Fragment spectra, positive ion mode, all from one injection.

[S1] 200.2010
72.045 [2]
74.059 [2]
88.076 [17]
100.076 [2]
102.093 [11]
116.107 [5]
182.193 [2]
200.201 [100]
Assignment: [M+H]+ of C12H25NO; probably Dodecanamide, CCCCCCCCCCCC(N)=O or a near isomer. Class: Fatty Acyls. RT = 6.7 min.
Candidates for C12H25NO [M+H]+, with the chance of each: Dodecanamide, CCCCCCCCCCCC(N)=O 0.81; other 0.19
Peak assignments: 200.201: C12H26NO+ (precursor); 116.107: C6H14NO+ (C6H12 lost); 100.076: C5H10NO+ (C7H16 lost); 88.076: C4H10NO+ (C8H16 lost); 72.045: C3H6NO+ (C9H20 lost)

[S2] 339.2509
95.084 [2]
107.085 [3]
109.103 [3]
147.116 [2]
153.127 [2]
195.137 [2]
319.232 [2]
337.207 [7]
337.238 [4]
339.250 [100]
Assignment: Low-mass fragments fit 153.127 C10H17O+, 107.085 C8H11+. RT = 6.7 min

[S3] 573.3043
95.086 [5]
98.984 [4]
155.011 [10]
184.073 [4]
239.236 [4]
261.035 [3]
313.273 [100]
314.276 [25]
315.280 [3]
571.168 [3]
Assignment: Likely the lipid LPI 16:0 (C25H49O12P, [M+H]+). RT = 6.8 min.
Peak assignments: 313.273: C19H37O3+; 155.011: C3H8O5P+; 95.086: C7H11+

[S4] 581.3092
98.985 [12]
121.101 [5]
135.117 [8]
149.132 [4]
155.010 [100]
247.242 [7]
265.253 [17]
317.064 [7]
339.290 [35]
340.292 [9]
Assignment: Tentatively the lipid LPI 18:1 (C27H51O12P, [M+H-H2O]+). RT = 6.9 min.
Peak assignments: 339.290: C21H39O3+; 317.064: C9H18O10P+; 265.253: C18H33O+; 247.242: C18H31+; 155.010: C3H8O5P+; 149.132: C11H17+; 135.117: C10H15+; 121.101: C9H13+; 98.985: H4O4P+

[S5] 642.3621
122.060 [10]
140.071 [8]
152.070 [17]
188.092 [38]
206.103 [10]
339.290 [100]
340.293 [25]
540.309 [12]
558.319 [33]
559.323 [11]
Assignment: Low-mass fragments fit 140.071 C7H10NO2+. RT = 7.0 min

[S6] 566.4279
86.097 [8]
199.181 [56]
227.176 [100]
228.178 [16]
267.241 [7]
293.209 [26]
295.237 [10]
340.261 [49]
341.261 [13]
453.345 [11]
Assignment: [M+H]+ of C30H55N5O5; a weak lead is Viscumamide, CCC(C)C1NC(=O)C(CC(C)C)NC(=O)C(C(C)CC)NC(=O)C(CC(C)C)NC(=O)C(CC(C)C)NC1=O or something close to it. Class: Carboxylic acids and derivatives. RT = 7.1 min.
Candidates for C30H55N5O5 [M+H]+, with the chance of each: CC(C)CC1NC(=O)C(CC(C)C)NC(=O)C(CC(C)C)NC(=O)C(CC(C)C)NC(=O)C(CC(C)C)NC1=O 0.19; Viscumamide, CCC(C)C1NC(=O)C(CC(C)C)NC(=O)C(C(C)CC)NC(=O)C(CC(C)C)NC(=O)C(CC(C)C)NC1=O 0.13; Clavatustide C, CCC(C)C1NC(=O)C(CC(C)C)NC(=O)C(CC(C)C)NC(=O)C(CC(C)C)NC(=O)C(C(C)CC)NC1=O 0.07; Cyclo-(L-Ile-Leu-Leu-Leu-Leu), CCC(C)C1NC(=O)C(CC(C)C)NC(=O)C(CC(C)C)NC(=O)C(CC(C)C)NC(=O)C(CC(C)C)NC1=O 0.07; other 0.54
Peak assignments: 453.345: C24H45N4O4+ (C6H11NO lost); 340.261: C18H34N3O3+; 293.209: C16H27N3O2+•; 227.176: C12H23N2O2+; 199.181: C11H23N2O+; 86.097: C5H12N+

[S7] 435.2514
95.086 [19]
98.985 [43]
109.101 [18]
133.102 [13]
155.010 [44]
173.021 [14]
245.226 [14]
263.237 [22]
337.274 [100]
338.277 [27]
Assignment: Tentatively the lipid LPA 18:2 (C21H39O7P, [M+H]+). RT = 7.2 min.
Peak assignments: 337.274: C21H37O3+ (H3PO4 lost); 263.237: C18H31O+ (C3H9O6P lost); 245.226: C18H29+ (C3H11O7P lost); 173.021: C3H10O6P+; 155.010: C3H8O5P+; 133.102: C10H13+; 109.101: C8H13+; 98.985: H4O4P+; 95.086: C7H11+

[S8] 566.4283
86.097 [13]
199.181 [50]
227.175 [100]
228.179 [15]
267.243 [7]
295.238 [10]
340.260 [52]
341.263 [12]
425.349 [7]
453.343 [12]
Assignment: [M+H]+ of C30H55N5O5; a weak lead is Viscumamide, CCC(C)C1NC(=O)C(CC(C)C)NC(=O)C(C(C)CC)NC(=O)C(CC(C)C)NC(=O)C(CC(C)C)NC1=O or something close to it. Class: Carboxylic acids and derivatives. RT = 7.2 min.
Candidates for C30H55N5O5 [M+H]+, with the chance of each: CC(C)CC1NC(=O)C(CC(C)C)NC(=O)C(CC(C)C)NC(=O)C(CC(C)C)NC(=O)C(CC(C)C)NC1=O 0.19; Viscumamide, CCC(C)C1NC(=O)C(CC(C)C)NC(=O)C(C(C)CC)NC(=O)C(CC(C)C)NC(=O)C(CC(C)C)NC1=O 0.13; Clavatustide C, CCC(C)C1NC(=O)C(CC(C)C)NC(=O)C(CC(C)C)NC(=O)C(CC(C)C)NC(=O)C(C(C)CC)NC1=O 0.07; Cyclo-(L-Ile-Leu-Leu-Leu-Leu), CCC(C)C1NC(=O)C(CC(C)C)NC(=O)C(CC(C)C)NC(=O)C(CC(C)C)NC(=O)C(CC(C)C)NC1=O 0.07; other 0.54
Peak assignments: 453.343: C24H45N4O4+ (C6H11NO lost); 425.349: C23H45N4O3+ (C7H11NO2 lost); 340.260: C18H34N3O3+; 295.238: C17H31N2O2+; 267.243: C16H31N2O+; 227.175: C12H23N2O2+; 199.181: C11H23N2O+; 86.097: C5H12N+

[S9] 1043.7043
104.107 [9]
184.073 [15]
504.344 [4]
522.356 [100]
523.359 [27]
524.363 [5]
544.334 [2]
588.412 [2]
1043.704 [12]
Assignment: Composition C52H105N2O14P2+; not identified further. Much of the strong signal is not assigned to this ion. RT = 7.2 min

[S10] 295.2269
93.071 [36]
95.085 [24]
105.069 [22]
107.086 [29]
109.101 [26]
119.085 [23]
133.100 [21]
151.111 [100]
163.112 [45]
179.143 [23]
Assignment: Ion C18H31O3+, likely [M+H]+ of C18H30O3; structure open. Class: Fatty Acyls. RT = 7.3 min.
Peak assignments: 179.143: C12H19O+ (C6H12O2 lost); 163.112: C11H15O+ (C7H16O2 lost); 151.111: C10H15O+ (C8H16O2 lost); 119.085: C9H11+ (C9H20O3 lost); 109.101: C8H13+ (C10H18O3 lost); 107.086: C8H11+ (C10H20O3 lost); 105.069: C8H9+ (C10H22O3 lost); 95.085: C7H11+; 93.071: C7H9+

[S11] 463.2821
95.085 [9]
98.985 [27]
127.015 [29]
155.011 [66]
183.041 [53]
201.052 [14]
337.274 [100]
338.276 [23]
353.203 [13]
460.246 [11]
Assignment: Ion C23H44O7P+, likely [M+H]+ of C23H43O7P; structure open. Class: Glycerophospholipids. This scan alone may not settle the call. RT = 7.5 min.
Candidates for C23H43O7P [M+H]+, with the chance of each: CCCCCC=CCC=CCCCCCCCC(=O)OCC(O)COP(=O)(O)OCC 0.45; CCCCCC=CCC=CCCCCCCCC(=O)OCC(O)COP(=O)(OC)OC (in silico) 0.04; CCCCCC=CCC=CCCCCCCCC(=O)OC(CO)COP(=O)(O)OCC (in silico) 0.03; other 0.48
Peak assignments: 337.274: C21H37O3+ (C2H7O4P lost); 201.052: C5H14O6P+; 183.041: C5H12O5P+; 155.011: C3H8O5P+; 127.015: C2H8O4P+; 95.085: C7H11+

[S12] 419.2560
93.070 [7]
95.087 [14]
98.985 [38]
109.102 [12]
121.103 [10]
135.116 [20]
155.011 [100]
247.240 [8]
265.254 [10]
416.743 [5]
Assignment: Tentative composition C23H40KO4+. This ion alone may not settle the call. RT = 7.6 min.
Peak assignments: 155.011: C5H8KO3+; 109.102: C8H13+; 98.985: C2H4KO2+; 93.070: C7H9+

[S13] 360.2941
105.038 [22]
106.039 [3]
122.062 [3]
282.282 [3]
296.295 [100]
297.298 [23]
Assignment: Ion C20H42NO2S+, likely [M+H]+ of C20H41NO2S; structure open. RT = 7.8 min.
Peak assignments: 296.295: C19H38NO+ (CH4OS lost); 105.038: C4H9OS+

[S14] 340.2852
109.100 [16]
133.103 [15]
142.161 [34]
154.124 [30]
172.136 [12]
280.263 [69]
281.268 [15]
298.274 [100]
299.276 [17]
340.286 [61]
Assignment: Composition C20H38NO3+; not identified further. This scan alone may not settle the call. RT = 7.9 min.
Peak assignments: 340.286: C20H38NO3+ (precursor); 298.274: C18H36NO2+ (C2H2O lost); 280.263: C18H34NO+ (C2H4O2 lost); 109.100: C8H13+

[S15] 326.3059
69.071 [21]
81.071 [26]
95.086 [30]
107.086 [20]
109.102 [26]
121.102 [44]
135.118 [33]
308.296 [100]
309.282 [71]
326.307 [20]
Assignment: Tentatively the lipid NAE 18:1 (C20H39NO2, [M+H]+). RT = 8.2 min.
Peak assignments: 326.307: C20H40NO2+ (precursor); 308.296: C20H38NO+ (H2O lost); 135.118: C10H15+ (C10H25NO2 lost); 121.102: C9H13+; 109.102: C8H13+; 107.086: C8H11+; 95.086: C7H11+

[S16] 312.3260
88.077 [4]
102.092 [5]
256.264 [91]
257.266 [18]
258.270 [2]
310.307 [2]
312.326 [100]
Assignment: [M+H]+ of C20H41NO; a weak lead is N-ethyloctadecanamide, CCCCCCCCCCCCCCCCCC(=O)NCC or something close to it. Class: Fatty Acyls. RT = 9.3 min.
Peak assignments: 312.326: C20H42NO+ (precursor); 256.264: C16H34NO+ (C4H8 lost); 102.092: C5H12NO+; 88.077: C4H10NO+

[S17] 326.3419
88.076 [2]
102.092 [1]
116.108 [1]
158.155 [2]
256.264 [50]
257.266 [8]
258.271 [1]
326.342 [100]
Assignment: Ion C21H44NO+, likely [M+H]+ of C21H43NO; structure open. Class: Fatty Acyls. RT = 9.5 min.
Candidates for C21H43NO [M+H]+, with the chance of each: amylamine-C16:0, CCCCCCCCCCCCCCCC(=O)NCCCCC 0.16; N-(3-methylbutyl)hexadecanamide, CCCCCCCCCCCCCCCC(=O)NCCC(C)C 0.10; CCCCCCCCCCCCCCCC(=O)NCC(C)CC (in silico) 0.06; other 0.68
Peak assignments: 326.342: C21H44NO+ (precursor); 256.264: C16H34NO+ (C5H10 lost)

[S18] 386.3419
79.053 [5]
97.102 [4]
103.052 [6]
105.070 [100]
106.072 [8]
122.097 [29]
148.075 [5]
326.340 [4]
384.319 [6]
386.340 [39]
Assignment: Tentatively the lipid FA 18:1 amide of phenethylamine (C26H43NO, [M+H]+). This scan alone may not settle the call. RT = 9.5 min.
Peak assignments: 386.340: C26H44NO+ (precursor); 122.097: C8H12N+; 105.070: C8H9+; 97.102: C7H13+

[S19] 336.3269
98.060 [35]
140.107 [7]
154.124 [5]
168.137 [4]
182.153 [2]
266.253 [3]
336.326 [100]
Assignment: Tentatively the lipid FA 18:1 amide of pyrrolidine (C22H41NO, [M+H]+). RT = 9.5 min.
Peak assignments: 336.326: C22H42NO+ (precursor); 154.124: C9H16NO+ (C13H26 lost); 140.107: C8H14NO+ (C14H28 lost); 98.060: C5H8NO+

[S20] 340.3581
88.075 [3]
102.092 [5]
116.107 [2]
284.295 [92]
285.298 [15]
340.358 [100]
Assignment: [M+H]+ of C22H45NO; a weak lead is N-butyloctadecanamide, CCCCCCCCCCCCCCCCCC(=O)NCCCC or something close to it. RT = 9.9 min.
Candidates for C22H45NO [M+H]+, with the chance of each: N-butyloctadecanamide, CCCCCCCCCCCCCCCCCC(=O)NCCCC 0.13; other 0.87
Peak assignments: 340.358: C22H46NO+ (precursor); 284.295: C18H38NO+ (C4H8 lost); 102.092: C5H12NO+

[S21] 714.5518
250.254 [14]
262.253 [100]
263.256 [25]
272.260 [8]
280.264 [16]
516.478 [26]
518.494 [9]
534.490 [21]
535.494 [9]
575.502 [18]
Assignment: Tentatively the lipid HexCer 34:2;O3 (C40H75NO9, [M+H]+). RT = 9.9 min.
Peak assignments: 534.490: C34H64NO3+ (C6H12O6 lost); 518.494: C34H64NO2+ (C6H12O7 lost); 516.478: C34H62NO2+ (C6H14O7 lost); 280.264: C18H34NO+; 262.253: C18H32N+; 250.254: C17H32N+

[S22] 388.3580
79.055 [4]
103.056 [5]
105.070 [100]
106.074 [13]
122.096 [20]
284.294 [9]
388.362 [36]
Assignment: Tentative composition C26H46NO+. RT = 10.0 min.
Candidates for C26H45NO [M+H]+, with the chance of each: N-(1-phenylethyl)octadecanamide, CCCCCCCCCCCCCCCCCC(=O)NC(C)c1ccccc1 0.17; other 0.83
Peak assignments: 388.362: C26H46NO+ (precursor); 122.096: C8H12N+; 105.070: C8H9+; 79.055: C6H7+

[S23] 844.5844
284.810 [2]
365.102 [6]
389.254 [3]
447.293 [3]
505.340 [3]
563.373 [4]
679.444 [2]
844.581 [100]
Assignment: Tentative composition C47H84NNaO8P+. This ion alone may not settle the call. RT = 10.5 min

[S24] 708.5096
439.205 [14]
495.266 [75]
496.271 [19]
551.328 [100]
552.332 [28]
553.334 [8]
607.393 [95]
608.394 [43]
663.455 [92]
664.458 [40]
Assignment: Ranked ion formulas (unconfirmed): C46H66N3O3+ (score 0.22, explains 64%). RT = 11.8 min

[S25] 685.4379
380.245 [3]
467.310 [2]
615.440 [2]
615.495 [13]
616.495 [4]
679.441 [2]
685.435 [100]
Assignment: Tentative composition C42H63NaO4P+. This ion alone may not settle the call. RT = 11.9 min

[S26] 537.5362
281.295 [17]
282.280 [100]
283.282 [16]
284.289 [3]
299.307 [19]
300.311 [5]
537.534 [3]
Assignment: [M+H]+ of C34H68N2O2; a weak lead is N-[2-(hexadecanoylamino)ethyl]hexadecanamide, CCCCCCCCCCCCCCCC(=O)NCCNC(=O)CCCCCCCCCCCCCCC or something close to it. Class: Fatty Acyls. RT = 11.9 min.
Candidates for C34H68N2O2 [M+H]+, with the chance of each: N-[2-(hexadecanoylamino)ethyl]hexadecanamide, CCCCCCCCCCCCCCCC(=O)NCCNC(=O)CCCCCCCCCCCCCCC 0.68; other 0.32
Peak assignments: 537.534: C34H69N2O2+ (precursor); 299.307: C18H39N2O+; 282.280: C18H36NO+; 281.295: C18H37N2+

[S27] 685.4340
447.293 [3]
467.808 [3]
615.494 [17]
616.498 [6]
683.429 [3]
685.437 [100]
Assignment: Tentative composition C42H63NaO4P+. This ion alone may not settle the call. RT = 12.0 min

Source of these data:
Source given for the study: food metagenome
MS platform: maXis
Method: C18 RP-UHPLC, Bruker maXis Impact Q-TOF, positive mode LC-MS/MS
Material: food and beverage
Extract: ethanol
Data set: Global Foodomics dataset 3500
